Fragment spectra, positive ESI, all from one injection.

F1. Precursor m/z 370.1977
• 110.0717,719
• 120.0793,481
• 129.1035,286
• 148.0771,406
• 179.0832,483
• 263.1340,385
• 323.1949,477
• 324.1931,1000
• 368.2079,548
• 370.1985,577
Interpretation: Mass differences fit CH2O2 to 324.1931. No formula scored well. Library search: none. tR 2.7 min.

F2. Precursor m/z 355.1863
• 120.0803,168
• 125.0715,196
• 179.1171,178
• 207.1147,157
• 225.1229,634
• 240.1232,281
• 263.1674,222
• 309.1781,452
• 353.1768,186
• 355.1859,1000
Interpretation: Mass differences fit CH2O2 to 309.1781. No formula scored well. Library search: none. tR 1.0 min.

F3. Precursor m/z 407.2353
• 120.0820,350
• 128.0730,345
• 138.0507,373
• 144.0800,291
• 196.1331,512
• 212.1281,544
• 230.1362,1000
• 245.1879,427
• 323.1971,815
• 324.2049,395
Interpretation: Fragments with one fitting formula: 128.0730 C6H10NO2+, 120.0820 C8H10N+. No formula scored well. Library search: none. tR 1.9 min.

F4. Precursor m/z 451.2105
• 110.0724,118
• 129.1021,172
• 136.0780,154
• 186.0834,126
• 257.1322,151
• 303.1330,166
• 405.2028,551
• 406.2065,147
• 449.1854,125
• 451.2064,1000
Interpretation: Mass differences fit CH2O2 to 405.2028. No formula scored well. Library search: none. tR 3.1 min.

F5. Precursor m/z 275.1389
• 101.0581,148
• 112.0749,163 "C6H10NO+"
• 130.0654,1000 "C9H8N+"
• 141.1000,145
• 157.0747,195
• 167.0724,153 "C9H11O3+"
• 184.0750,238 "C12H10NO+ loss of C3H9NO2"
• 215.0809,402 "C12H11N2O2+ loss of C3H8O"
• 239.1179,164 "C15H15N2O+ loss of 2 H2O"
• 257.1281,324 "C15H17N2O2+ loss of H2O"
Interpretation: Best ion formula, uncertain: C15H19N2O3+. Confidence 0.53. tR 3.2 min.

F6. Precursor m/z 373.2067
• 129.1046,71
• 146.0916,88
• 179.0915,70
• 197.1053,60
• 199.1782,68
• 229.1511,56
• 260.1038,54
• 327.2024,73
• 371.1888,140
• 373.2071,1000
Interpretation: Best ion formula, uncertain: C22H29O5+. The call may need more than this one scan. tR 1.8 min.

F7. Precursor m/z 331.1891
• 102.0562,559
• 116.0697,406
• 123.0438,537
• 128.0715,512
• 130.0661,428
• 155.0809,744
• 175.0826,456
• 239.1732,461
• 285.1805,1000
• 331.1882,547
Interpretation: Mass differences fit CH2O2 to 285.1805. Fragments with one fitting formula: 116.0697 C5H10NO2+, 102.0562 C4H8NO2+. No formula scored well. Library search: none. tR 1.2 min.

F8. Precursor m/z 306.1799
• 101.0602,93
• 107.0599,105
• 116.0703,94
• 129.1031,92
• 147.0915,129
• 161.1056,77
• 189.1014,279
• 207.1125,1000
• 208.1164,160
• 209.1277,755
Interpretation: Fragments with one fitting formula: 116.0703 C5H10NO2+. Candidate ion formulas, none certain: C16H24N3O3+ (84% of fragment height). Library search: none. tR 3.0 min.

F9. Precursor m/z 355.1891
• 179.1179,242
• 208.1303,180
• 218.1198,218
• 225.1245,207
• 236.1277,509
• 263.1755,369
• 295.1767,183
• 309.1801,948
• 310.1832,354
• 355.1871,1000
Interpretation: Candidate ion formulas, none certain: C17H27N2O6+ (90% of fragment height). The first would be C17H26N2O6 as [M+H]+. If C17H27N2O6+: fragments: 309.1801 C16H25N2O4+, 263.1755 C15H23N2O2+, 236.1277 C13H18NO3+, 225.1245 C11H17N2O3+, 218.1198 C13H16NO2+, 179.1179 C10H15N2O+. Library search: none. tR 1.6 min.

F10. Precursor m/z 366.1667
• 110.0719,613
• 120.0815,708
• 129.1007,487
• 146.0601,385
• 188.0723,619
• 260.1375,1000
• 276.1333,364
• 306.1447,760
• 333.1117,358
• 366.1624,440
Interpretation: Mass differences fit C2H4O2 to 306.1447. Candidate ion formulas, none certain: C17H24N3O6+ (90% of fragment height). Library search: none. tR 1.0 min.

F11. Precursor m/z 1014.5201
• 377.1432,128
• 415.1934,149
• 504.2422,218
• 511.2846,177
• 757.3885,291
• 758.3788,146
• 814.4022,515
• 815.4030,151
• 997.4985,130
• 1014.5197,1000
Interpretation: Mass differences fit NH3 to 997.4985. No formula scored well. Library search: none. tR 3.2 min.

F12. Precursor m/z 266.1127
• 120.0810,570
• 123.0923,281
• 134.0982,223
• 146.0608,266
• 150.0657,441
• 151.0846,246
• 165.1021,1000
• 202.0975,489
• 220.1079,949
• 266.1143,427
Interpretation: Mass differences fit CH2O2 to 220.1079, CH2O2 + H2O to 202.0975. Candidate ion formulas, none certain: C12H16N3O4+ (92% of fragment height). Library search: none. tR 0.9 min.

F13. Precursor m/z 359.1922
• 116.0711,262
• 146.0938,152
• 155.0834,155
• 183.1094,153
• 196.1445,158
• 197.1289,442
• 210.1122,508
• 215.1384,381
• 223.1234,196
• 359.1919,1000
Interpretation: Fragments with one fitting formula: 116.0711 C5H10NO2+. No formula scored well. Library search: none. tR 1.9 min.

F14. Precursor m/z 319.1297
• 102.0552,161 "C4H8NO2+"
• 132.0996,153
• 146.0593,161 "C9H8NO+"
• 185.0718,154 "C11H9N2O+"
• 211.0875,271 "C13H11N2O+"
• 229.0988,180 "C13H13N2O2+ loss of C3H6O3"
• 255.1082,151
• 257.0922,600 "C14H13N2O3+ loss of C2H6O2"
• 301.1177,1000 "C16H17N2O4+ loss of H2O"
• 302.1218,231
Interpretation: Ion C16H19N2O5+, likely [M+H]+ of C16H18N2O5; structure open. A better scan would help confirm this. Confidence 0.79. tR 0.8 min.

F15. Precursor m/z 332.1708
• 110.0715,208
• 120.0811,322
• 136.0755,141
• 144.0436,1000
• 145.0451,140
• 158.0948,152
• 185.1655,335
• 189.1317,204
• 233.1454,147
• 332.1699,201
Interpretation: No formula scored well. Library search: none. tR 3.0 min.

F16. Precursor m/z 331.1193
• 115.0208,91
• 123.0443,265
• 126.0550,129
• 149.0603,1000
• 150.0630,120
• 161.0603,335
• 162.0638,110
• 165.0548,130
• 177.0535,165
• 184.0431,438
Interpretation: Candidate ion formulas, none certain: C9H24N4O5PS+ (100% of fragment height). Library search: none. tR 4.0 min.

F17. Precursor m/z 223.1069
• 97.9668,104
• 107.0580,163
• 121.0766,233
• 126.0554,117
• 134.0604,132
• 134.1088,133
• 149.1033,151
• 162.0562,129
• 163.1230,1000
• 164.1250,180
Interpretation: Candidate ion formulas, none certain: C11H15N2O3+ (60% of fragment height). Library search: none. tR 2.2 min.

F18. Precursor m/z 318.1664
• 120.0842,1000
• 148.0802,531
• 159.0906,538
• 166.0852,997
• 180.1044,969
• 195.1130,623 "C10H15N2O2+"
• 228.1038,729
• 262.1787,589 "C11H24N3O4+ loss of C2O2"
• 271.1833,675
• 301.1531,579
Interpretation: Best ion formula, uncertain: C13H24N3O6+. The call may need more than this one scan. Confidence 0.60. tR 4.1 min.

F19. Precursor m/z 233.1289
• 102.0561,813 "C4H8NO2+"
• 118.0646,930 "C8H8N+"
• 142.0675,252 "C10H8N+ loss of C3H9NO2"
• 143.0730,718
• 144.0807,585 "C10H10N+ loss of C3H7NO2"
• 145.0825,237
• 146.0604,1000 "C9H8NO+ loss of C4H9NO"
• 163.0974,270
• 170.0581,468
• 188.0699,709 "C11H10NO2+ loss of C2H7N"
Interpretation: Best ion formula, uncertain: C13H17N2O2+. Confidence 0.80. tR 1.5 min.

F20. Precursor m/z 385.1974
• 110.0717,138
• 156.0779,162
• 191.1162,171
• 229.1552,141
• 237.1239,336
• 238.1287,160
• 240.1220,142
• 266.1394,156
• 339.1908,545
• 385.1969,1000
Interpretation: Mass differences fit CH2O2 to 339.1908. No formula scored well. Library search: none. tR 1.0 min.

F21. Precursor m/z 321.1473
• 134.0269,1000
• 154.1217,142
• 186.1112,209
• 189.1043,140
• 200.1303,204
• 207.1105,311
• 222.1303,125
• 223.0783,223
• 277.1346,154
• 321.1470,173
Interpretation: Mass differences fit C5H8O4 to 189.1043. No formula scored well. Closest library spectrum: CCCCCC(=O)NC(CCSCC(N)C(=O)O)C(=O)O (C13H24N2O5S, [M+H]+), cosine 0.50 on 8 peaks; too weak to name it. tR 2.5 min.

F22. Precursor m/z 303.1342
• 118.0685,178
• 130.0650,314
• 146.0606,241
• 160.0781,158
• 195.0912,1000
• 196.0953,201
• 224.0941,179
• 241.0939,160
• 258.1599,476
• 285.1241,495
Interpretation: Mass differences fit H2O to 285.1241. No formula scored well. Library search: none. tR 2.7 min.

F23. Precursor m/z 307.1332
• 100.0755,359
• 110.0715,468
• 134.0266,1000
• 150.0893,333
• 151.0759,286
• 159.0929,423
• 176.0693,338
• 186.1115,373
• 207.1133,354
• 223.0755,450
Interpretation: Candidate ion formulas, none certain: C12H23N2O5S+ (96% of fragment height). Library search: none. tR 0.8 min.

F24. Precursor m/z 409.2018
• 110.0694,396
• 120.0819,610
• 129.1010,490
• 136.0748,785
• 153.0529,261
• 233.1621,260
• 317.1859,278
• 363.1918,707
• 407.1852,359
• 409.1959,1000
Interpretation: No formula scored well. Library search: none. tR 3.1 min.

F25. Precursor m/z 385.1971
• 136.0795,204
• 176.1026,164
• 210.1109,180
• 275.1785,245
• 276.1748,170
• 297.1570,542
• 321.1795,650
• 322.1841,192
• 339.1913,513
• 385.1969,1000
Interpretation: Mass differences fit CH2O2 to 339.1913, CH2O2 + H2O to 321.1795. No formula scored well. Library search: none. tR 2.6 min.

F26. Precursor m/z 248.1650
• 110.0727,134
• 119.0735,156
• 122.0752,124
• 130.0654,193 "C9H8N+"
• 132.0836,160
• 147.0536,137
• 147.0891,126
• 148.1119,1000 "C10H14N+"
• 149.1088,125
• 248.1637,376 "C15H22NO2+ precursor"
Interpretation: Best ion formula, uncertain: C15H22NO2+. Confidence 0.55. tR 3.0 min.

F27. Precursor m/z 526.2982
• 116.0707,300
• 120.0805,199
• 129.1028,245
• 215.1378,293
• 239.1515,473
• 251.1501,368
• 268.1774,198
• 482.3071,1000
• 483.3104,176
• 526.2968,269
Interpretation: Mass differences fit CO2 to 482.3071. Fragments with one fitting formula: 116.0707 C5H10NO2+. No formula scored well. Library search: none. tR 3.4 min.

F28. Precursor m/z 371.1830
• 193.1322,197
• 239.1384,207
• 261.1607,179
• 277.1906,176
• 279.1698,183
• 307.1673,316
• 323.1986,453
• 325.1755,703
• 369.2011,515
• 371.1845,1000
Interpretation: Mass differences fit CH2O2 to 325.1755, CH2O2 + H2O to 307.1673, C5H8O4 to 239.1384. No formula scored well. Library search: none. tR 2.4 min.

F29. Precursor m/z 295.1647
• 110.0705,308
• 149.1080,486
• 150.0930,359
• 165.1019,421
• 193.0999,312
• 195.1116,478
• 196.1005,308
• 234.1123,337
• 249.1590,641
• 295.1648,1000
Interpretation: Mass differences fit CH2O2 to 249.1590, C6H10O4 to 149.1080. No formula scored well. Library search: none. tR 0.7 min.

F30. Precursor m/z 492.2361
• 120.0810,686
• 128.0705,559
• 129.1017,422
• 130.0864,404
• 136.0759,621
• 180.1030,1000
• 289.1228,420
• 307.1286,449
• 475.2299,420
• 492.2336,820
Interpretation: Candidate ion formulas, none certain: C28H34N3O3S+ (100% of fragment height). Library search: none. tR 4.1 min.

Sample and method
Listed for the study as a whole: Homo sapiens, Rattus norvegicus
Mass spectrometer: maXis
Preparation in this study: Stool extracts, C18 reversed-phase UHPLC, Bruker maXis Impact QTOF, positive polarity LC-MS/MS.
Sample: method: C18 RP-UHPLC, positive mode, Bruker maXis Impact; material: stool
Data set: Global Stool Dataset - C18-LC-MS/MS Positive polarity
Keywords: Stool
